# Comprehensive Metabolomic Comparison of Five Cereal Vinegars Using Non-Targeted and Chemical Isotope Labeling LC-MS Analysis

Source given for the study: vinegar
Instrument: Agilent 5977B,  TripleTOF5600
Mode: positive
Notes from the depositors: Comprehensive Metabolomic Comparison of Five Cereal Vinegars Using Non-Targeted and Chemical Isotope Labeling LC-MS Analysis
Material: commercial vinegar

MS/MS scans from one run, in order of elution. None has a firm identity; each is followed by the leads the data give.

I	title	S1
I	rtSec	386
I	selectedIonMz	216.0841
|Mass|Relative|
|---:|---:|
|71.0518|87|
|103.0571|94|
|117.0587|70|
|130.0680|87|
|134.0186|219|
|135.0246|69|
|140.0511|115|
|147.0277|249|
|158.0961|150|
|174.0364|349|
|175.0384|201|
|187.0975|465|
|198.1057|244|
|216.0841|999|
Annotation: Unknown.

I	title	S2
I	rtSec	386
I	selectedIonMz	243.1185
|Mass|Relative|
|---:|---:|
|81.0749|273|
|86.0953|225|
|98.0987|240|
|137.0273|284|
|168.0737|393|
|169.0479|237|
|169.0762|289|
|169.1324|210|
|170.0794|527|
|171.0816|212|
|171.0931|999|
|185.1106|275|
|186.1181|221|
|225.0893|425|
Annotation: No confident match or formula.

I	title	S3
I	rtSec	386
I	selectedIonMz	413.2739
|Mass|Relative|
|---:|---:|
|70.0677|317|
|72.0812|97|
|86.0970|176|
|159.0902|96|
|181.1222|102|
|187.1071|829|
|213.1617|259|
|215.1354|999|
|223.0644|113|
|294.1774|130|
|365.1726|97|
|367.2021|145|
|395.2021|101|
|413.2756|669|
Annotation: Low-mass fragments fit 86.0970 C5H12N+, 72.0812 C4H10N+.

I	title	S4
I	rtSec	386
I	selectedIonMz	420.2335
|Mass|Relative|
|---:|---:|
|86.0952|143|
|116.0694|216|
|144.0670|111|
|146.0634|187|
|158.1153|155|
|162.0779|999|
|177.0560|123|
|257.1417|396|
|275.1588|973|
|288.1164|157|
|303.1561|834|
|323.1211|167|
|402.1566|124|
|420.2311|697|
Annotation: Low-mass fragments fit 116.0694 C5H10NO2+, 86.0952 C5H12N+.

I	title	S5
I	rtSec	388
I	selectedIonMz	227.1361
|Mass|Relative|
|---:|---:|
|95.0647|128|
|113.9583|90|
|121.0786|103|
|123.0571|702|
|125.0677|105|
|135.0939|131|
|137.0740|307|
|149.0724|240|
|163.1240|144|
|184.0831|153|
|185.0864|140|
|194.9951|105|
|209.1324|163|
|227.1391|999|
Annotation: No confident match or formula.

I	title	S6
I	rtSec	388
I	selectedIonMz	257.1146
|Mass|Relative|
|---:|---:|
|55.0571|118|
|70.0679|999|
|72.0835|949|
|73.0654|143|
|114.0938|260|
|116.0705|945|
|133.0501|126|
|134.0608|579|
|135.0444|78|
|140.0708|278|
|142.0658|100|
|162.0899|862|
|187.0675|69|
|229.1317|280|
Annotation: Low-mass fragments fit 116.0705 C5H10NO2+.

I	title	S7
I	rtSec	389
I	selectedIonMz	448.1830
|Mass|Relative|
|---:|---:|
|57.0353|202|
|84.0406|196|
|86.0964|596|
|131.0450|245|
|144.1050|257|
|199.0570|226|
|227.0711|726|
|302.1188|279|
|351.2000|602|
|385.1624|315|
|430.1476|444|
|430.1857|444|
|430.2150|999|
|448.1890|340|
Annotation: Low-mass fragments fit 86.0964 C5H12N+.

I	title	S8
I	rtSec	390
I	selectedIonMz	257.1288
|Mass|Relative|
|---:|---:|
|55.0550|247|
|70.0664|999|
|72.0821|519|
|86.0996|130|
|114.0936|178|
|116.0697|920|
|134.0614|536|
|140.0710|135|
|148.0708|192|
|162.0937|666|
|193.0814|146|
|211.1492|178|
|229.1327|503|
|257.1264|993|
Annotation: Low-mass fragments fit 72.0821 C4H10N+, 70.0664 C4H8N+, 55.0550 C4H7+.

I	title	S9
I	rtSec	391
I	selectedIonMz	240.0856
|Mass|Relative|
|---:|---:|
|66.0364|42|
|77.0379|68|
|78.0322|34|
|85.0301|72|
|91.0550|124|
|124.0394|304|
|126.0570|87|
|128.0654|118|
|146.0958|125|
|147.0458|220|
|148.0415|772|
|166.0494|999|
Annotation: Tentative composition C9H15NNaO5+. Another ion of the same compound would help confirm this.
Fragment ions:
77.0379 C6H5+
91.0550 C7H7+
124.0394 C6H6NO2+
166.0494 C8H8NO3+

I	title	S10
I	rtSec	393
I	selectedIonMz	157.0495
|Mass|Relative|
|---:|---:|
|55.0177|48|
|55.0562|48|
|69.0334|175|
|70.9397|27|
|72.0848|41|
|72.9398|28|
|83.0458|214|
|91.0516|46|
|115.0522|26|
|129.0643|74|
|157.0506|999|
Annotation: Tentative composition C7H9O4+.

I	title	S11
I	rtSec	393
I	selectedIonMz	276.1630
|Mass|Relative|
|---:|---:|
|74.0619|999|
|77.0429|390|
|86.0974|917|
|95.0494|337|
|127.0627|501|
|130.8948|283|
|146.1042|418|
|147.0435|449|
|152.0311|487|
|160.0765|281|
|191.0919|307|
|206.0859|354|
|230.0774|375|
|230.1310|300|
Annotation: Tentative composition C12H23N2O5+. What was isolated is the M+1 isotope of that ion.

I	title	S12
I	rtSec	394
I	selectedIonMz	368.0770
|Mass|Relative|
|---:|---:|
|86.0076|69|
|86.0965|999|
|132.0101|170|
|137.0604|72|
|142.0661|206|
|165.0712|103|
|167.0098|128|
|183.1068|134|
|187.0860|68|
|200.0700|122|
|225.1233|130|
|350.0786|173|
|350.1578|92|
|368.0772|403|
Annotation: Low-mass fragments fit 142.0661 C10H8N+, 86.0965 C5H12N+.

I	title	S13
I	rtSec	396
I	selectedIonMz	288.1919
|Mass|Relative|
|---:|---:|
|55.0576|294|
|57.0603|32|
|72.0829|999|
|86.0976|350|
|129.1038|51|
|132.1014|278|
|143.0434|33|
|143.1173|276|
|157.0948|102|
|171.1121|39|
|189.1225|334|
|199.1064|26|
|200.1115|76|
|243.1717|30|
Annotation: Tentative composition C13H26N3O4+. A better scan would help confirm this. Much of the strong signal is not assigned to this ion.

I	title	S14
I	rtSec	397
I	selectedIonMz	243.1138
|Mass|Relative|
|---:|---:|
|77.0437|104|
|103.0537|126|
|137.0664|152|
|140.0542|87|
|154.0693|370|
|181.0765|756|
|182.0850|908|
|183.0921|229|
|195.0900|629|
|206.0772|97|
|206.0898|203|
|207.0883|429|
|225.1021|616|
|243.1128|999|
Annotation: Mass differences fit C2H4O2 to 183.0921.

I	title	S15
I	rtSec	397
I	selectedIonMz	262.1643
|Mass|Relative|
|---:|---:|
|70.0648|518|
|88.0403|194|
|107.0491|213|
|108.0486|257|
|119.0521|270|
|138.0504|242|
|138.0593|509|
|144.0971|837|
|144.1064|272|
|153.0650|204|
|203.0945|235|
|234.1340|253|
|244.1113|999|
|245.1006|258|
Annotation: Mass differences fit C2H4 to 234.1340. Low-mass fragments fit 88.0403 C3H6NO2+, 70.0648 C4H8N+.

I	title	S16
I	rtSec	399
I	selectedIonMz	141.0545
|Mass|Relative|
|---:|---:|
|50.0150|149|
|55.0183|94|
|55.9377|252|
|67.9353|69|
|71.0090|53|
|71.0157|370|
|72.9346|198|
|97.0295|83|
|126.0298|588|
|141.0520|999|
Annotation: Low-mass fragments fit 97.0295 C5H5O2+, 55.0183 C3H3O+.

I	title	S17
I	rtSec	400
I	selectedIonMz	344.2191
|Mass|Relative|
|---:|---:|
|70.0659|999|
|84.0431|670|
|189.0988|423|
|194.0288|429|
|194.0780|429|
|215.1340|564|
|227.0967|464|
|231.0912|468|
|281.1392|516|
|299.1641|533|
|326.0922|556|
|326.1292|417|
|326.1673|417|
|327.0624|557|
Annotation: Mass differences fit C2H7N to 299.1641. Low-mass fragments fit 70.0659 C4H8N+.

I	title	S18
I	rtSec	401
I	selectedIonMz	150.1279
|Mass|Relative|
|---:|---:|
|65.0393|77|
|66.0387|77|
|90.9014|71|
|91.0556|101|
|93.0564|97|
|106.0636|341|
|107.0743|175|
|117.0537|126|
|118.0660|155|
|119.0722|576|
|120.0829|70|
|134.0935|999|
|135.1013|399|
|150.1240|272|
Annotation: The ion is C10H16N+. Much of the strong signal is not assigned to this ion.

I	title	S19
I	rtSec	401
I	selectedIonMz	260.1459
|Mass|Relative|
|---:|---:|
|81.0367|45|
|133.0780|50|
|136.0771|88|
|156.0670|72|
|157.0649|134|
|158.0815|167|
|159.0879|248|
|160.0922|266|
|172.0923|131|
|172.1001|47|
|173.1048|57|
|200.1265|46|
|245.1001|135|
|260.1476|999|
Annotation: Tentative composition C15H19N2O2+. What was isolated is the M+1 isotope of that ion.

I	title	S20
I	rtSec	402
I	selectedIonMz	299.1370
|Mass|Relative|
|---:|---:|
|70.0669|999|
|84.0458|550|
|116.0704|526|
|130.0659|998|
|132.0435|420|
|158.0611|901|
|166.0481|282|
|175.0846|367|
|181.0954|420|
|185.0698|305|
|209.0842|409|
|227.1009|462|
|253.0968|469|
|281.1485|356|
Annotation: The ion is C15H20N2NaO3+. Class: Carboxylic acids and derivatives. Another ion of the same compound would help confirm this.
Fragment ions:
116.0704 C5H10NO2+
130.0659 C9H8N+
132.0435 C8H6NO+
158.0611 C10H8NO+
166.0481 C6H9NNaO3+
175.0846 C8H12N2NaO+
181.0954 C7H14N2NaO2+
253.0968 C13H14N2NaO2+

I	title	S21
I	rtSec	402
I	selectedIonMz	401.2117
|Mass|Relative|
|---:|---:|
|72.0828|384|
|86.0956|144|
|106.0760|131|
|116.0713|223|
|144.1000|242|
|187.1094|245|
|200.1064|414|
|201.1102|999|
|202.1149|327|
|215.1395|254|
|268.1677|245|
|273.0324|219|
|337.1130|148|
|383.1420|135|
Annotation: The ion at 201.1102 would be the monomer if this is a proton-bound dimer. Low-mass fragments fit 116.0713 C5H10NO2+, 86.0956 C5H12N+.

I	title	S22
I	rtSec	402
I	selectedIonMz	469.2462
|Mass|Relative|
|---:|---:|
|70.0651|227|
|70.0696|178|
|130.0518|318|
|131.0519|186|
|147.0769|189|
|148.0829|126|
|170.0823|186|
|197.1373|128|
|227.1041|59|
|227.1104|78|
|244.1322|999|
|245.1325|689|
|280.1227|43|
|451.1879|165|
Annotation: C21H34N5O7+; most likely C21H33N5O7 as [M+H]+. No structure assigned. What was isolated is the M+1 isotope of that ion.

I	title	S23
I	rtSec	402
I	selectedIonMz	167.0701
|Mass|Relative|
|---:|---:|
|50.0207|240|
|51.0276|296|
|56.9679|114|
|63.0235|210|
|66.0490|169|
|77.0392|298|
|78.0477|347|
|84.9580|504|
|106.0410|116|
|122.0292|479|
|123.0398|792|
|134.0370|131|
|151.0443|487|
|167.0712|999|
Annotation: C9H11O3+; most likely C9H10O3 as [M+H]+. No structure assigned. Much of the strong signal is not assigned to this ion.

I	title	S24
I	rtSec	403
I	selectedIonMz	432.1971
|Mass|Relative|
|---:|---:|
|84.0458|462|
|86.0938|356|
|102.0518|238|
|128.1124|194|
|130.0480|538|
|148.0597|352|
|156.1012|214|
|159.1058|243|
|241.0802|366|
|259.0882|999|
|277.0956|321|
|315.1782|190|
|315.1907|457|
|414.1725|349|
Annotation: Not annotated.

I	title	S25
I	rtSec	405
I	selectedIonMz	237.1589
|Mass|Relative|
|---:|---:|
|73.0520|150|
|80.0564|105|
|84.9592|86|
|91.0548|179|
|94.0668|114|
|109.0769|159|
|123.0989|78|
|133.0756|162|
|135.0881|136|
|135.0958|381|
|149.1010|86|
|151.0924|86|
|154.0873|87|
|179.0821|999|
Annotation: Low-mass fragments fit 154.0873 C8H12NO2+, 109.0769 C6H9N2+, 91.0548 C7H7+.

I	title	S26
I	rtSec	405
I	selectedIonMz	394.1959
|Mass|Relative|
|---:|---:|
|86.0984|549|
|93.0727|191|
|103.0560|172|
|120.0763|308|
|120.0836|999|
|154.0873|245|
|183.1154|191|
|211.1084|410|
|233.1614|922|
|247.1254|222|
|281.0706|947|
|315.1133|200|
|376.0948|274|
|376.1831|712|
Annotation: Tentative composition C19H28N3O6+.

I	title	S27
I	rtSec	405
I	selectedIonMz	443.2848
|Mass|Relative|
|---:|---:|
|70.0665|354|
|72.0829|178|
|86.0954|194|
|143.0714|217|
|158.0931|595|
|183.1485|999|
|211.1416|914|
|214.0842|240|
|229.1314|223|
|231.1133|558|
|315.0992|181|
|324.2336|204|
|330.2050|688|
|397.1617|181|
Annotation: C21H39N4O6+; most likely C21H38N4O6 as [M+H]+. No structure assigned. Class: Polypeptides. A better scan would help confirm this.
Fragment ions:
86.0954 C5H12N+
143.0714 C7H11O3+
158.0931 C6H12N3O2+
183.1485 C10H19N2O+
211.1416 C6H19N4O4+
231.1133 C13H15N2O2+

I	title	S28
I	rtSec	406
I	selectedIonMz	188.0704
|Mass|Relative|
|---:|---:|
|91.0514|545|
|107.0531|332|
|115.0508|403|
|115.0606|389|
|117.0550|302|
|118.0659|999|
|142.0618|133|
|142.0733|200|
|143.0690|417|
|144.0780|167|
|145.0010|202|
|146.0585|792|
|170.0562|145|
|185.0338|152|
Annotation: The ion is C11H10NO2+. Much of the strong signal is not assigned to this ion.

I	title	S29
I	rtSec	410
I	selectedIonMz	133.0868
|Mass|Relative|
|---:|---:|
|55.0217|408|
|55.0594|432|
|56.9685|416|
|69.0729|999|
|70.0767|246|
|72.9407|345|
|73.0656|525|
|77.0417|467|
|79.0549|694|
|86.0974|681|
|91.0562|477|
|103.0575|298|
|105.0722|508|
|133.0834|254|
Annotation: Mass differences fit 3 H2O to 79.0549, C2H4O2 to 73.0656. Low-mass fragments fit 73.0656 C4H9O+.
